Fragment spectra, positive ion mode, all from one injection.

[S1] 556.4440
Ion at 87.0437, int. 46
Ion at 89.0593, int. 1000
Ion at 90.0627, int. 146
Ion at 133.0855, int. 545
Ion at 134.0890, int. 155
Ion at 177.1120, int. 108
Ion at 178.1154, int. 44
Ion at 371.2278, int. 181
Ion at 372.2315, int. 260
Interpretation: Likely Octaethylene glycol monododecyl ether, CCCCCCCCCCCCOCCOCCOCCOCCOCCOCCOCCOCCO or a close isomer (C28H58O9, [M+NH4]+). (p = 0.73). RT 801 s.
Assigned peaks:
371.2278 C16H35O9+ (loss of C12H27N)
177.1120 C8H17O4+
133.0855 C6H13O3+
89.0593 C4H9O2+
87.0437 C4H7O2+
Candidates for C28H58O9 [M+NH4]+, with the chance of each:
Octaethylene glycol monododecyl ether, CCCCCCCCCCCCOCCOCCOCCOCCOCCOCCOCCOCCO 73%
none of these 27%

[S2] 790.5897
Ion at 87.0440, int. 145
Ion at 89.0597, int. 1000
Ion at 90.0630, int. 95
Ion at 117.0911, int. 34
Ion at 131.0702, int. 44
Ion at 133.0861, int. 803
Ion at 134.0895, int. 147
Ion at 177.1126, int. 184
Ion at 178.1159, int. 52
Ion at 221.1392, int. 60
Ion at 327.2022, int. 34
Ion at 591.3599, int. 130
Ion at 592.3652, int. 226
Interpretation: Best ion formula, uncertain: C39H84NO14+. (p = 0.69). RT 801 s.
Assigned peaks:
591.3599 C26H55O14+ (loss of C13H29N)
221.1392 C10H21O5+
177.1126 C8H17O4+
133.0861 C6H13O3+
131.0702 C6H11O3+
89.0597 C4H9O2+
87.0440 C4H7O2+
Candidates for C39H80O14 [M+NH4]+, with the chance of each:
CCCCCCCCCCCCCOCCOCCOCCOCCOCCOCCOCCOCCOCCOCCOCCOCCOCCO 47%
none of these 53%

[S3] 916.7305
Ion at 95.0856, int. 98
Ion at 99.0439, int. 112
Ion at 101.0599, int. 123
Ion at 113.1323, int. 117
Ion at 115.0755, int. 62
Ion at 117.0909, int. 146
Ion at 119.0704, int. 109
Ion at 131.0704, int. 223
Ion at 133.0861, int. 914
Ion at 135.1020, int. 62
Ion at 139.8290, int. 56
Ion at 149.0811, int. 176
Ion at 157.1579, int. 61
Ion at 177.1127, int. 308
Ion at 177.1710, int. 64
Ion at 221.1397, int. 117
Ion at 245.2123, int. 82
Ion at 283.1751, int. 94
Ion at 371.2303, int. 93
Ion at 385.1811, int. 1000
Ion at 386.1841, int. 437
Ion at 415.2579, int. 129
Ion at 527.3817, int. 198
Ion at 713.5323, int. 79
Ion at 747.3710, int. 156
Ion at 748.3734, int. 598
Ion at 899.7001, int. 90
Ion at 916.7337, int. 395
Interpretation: Small ions: 149.0811 C6H13O4+, 135.1020 C6H15O3+, 133.0861 C6H13O3+, 131.0704 C6H11O3+, 119.0704 C5H11O3+, 117.0909 C6H13O2+, 115.0755 C6H11O2+, 113.1323 C8H17+, 101.0599 C5H9O2+, 99.0439 C5H7O2+, 95.0856 C7H11+. Possible markers: 133.0861 (polyethylene glycol unit). RT 801 s.

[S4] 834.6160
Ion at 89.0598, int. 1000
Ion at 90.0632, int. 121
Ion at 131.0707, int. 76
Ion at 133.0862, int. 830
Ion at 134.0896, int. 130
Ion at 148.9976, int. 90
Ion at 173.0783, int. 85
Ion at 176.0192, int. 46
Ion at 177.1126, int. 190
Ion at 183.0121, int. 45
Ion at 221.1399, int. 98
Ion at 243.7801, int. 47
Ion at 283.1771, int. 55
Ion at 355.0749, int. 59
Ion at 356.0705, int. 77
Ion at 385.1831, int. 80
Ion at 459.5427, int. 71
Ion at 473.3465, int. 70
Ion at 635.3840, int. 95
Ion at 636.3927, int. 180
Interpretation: C41H88NO15+; most likely C41H84O15 as [M+NH4]+. No structure assigned. Class: Organooxygen compounds. (p = 0.79). RT 801 s.
Assigned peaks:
635.3840 C28H59O15+ (loss of C13H29N)
177.1126 C8H17O4+
176.0192 C5H6NO6+
133.0862 C6H13O3+
131.0707 C6H11O3+
89.0598 C4H9O2+
Candidates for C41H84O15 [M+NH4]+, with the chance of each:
CCCCCCCCCCCCCOCCOCCOCCOCCOCCOCCOCCOCCOCCOCCOCCOCCOCCOCCO 29%
CC(C)CCCCCCCCCCOCCOCCOCCOCCOCCOCCOCCOCCOCCOCCOCCOCCOCCOCCO 4%
none of these 67%

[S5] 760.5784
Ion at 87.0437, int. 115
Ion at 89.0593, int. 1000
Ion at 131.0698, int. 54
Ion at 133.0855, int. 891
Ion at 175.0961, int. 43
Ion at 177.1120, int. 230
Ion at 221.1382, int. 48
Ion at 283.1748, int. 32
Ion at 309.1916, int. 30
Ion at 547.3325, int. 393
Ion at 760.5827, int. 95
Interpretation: C38H82NO13+; most likely C38H78O13 as [M+NH4]+. No structure assigned. (p = 0.81). RT 802 s.
Assigned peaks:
760.5827 precursor
547.3325 C24H51O13+
221.1382 C10H21O5+
177.1120 C8H17O4+
175.0961 C8H15O4+
133.0855 C6H13O3+
131.0698 C6H11O3+
89.0593 C4H9O2+
87.0437 C4H7O2+
Candidates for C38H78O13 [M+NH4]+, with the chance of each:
CCCCCCCCCCCCCCOCCOCCOCCOCCOCCOCCOCCOCCOCCOCCOCCOCCO 36%
CCCCCCCCCCCCC(C)OCCOCCOCCOCCOCCOCCOCCOCCOCCOCCOCCOCCO (in silico) 3%
none of these 61%

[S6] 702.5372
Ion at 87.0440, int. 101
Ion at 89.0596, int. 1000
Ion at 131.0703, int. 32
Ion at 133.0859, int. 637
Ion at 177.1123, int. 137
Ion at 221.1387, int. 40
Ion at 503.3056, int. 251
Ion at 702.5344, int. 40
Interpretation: Best ion formula, uncertain: C35H76NO12+. (p = 0.58). RT 802 s.
Assigned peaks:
702.5344 precursor
503.3056 C22H47O12+ (loss of C13H29N)
177.1123 C8H17O4+
133.0859 C6H13O3+
89.0596 C4H9O2+
87.0440 C4H7O2+
Candidates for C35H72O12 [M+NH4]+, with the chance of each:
CCCCCCCCCCCCCOCCOCCOCCOCCOCCOCCOCCOCCOCCOCCOCCO 41%
none of these 59%

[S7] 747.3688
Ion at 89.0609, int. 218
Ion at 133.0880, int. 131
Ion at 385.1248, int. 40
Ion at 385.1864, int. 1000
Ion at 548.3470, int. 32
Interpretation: Candidate ion formulas, none certain: C36H56N2NaO13+, score 0.12. RT 803 s.

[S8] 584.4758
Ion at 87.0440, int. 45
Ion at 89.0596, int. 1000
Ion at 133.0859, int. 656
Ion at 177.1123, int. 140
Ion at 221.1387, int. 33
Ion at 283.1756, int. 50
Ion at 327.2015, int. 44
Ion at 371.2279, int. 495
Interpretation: Tentatively CCCCCCCCCCCCCCOCCOCCOCCOCCOCCOCCOCCOCCO or a related isomer (C30H62O9, [M+NH4]+). (p = 0.60). RT 804 s.
Assigned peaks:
371.2279 C16H35O9+
327.2015 C14H31O8+
283.1756 C12H27O7+
177.1123 C8H17O4+
133.0859 C6H13O3+
89.0596 C4H9O2+
87.0440 C4H7O2+
Candidates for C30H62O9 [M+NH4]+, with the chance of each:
CCCCCCCCCCCCCCOCCOCCOCCOCCOCCOCCOCCOCCO 60%
none of these 40%

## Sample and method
Source: Escherichia coli
Instrument: Orbitrap ID-X
Sample metadata: genotype: empty vector control; method: Orbitrap ID-X LC-MS/MS; extract: butanol
Data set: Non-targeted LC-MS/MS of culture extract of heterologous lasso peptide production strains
